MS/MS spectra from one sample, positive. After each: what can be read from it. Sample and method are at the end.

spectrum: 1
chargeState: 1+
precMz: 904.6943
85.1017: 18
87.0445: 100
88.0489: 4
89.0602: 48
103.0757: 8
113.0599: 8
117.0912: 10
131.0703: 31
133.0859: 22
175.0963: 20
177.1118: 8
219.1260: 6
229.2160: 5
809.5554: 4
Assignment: Tentative composition C46H98NO15+. This scan alone may not settle the call. Observed at 369 s.
Peak assignments: 85.1017: C6H13+; 87.0445: C4H7O2+; 89.0602: C4H9O2+; 103.0757: C5H11O2+; 113.0599: C6H9O2+; 117.0912: C6H13O2+; 131.0703: C6H11O3+; 133.0859: C6H13O3+; 175.0963: C8H15O4+; 177.1118: C8H17O4+; 229.2160: C14H29O2+
Ranked candidates for C46H94O15 [M+NH4]+: CCCCCCCCCCCCCCCCCCOCCOCCOCCOCCOCCOCCOCCOCCOCCOCCOCCOCCOCCOCCO: 0.26; not listed: 0.74

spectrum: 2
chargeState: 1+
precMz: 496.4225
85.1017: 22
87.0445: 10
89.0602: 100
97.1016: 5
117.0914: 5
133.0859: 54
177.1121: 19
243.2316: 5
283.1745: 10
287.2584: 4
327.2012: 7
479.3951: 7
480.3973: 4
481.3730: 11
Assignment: Tentatively 3,6,9,12,15,18-Hexaoxadotriacontan-1-ol, CCCCCCCCCCCCCCOCCOCCOCCOCCOCCOCCO or a related isomer (C26H54O7, [M+NH4]+). Likely class: Organooxygen compounds. Observed at 368 s.
Peak assignments: 85.1017: C6H13+; 87.0445: C4H7O2+; 97.1016: C7H13+; 117.0914: C6H13O2+; 243.2316: C15H31O2+; 283.1745: C12H27O7+; 479.3951: C26H55O7+
Ranked candidates for C26H54O7 [M+NH4]+: 3,6,9,12,15,18-Hexaoxadotriacontan-1-ol, CCCCCCCCCCCCCCOCCOCCOCCOCCOCCOCCO: 0.58; not listed: 0.42

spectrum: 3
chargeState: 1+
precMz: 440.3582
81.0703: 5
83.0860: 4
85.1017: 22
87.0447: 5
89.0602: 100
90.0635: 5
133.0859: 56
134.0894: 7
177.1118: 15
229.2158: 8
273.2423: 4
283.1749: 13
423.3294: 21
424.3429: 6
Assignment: Tentatively CCCCCCCCCCOCCOCCOCCOCCOCCOCCO or a related isomer (C22H46O7, [M+NH4]+). Likely class: Organooxygen compounds. Observed at 370 s.
Peak assignments: 81.0703: C6H9+; 83.0860: C6H11+; 85.1017: C6H13+; 87.0447: C4H7O2+; 89.0602: C4H9O2+; 133.0859: C6H13O3+; 177.1118: C8H17O4+; 229.2158: C14H29O2+; 283.1749: C12H27O7+
Ranked candidates for C22H46O7 [M+NH4]+: CCCCCCCCCCOCCOCCOCCOCCOCCOCCO: 0.28; CC(C)CCCCCCCOCCOCCOCCOCCOCCOCCO: 0.06; not listed: 0.66

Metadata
Listed for the study as a whole: Homo sapiens, environmental samples
Mass spectrometer: Orbitrap (Q-Exactive)
Preparation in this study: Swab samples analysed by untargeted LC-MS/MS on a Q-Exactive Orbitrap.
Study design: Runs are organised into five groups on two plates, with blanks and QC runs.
This injection: material: swab
Accession: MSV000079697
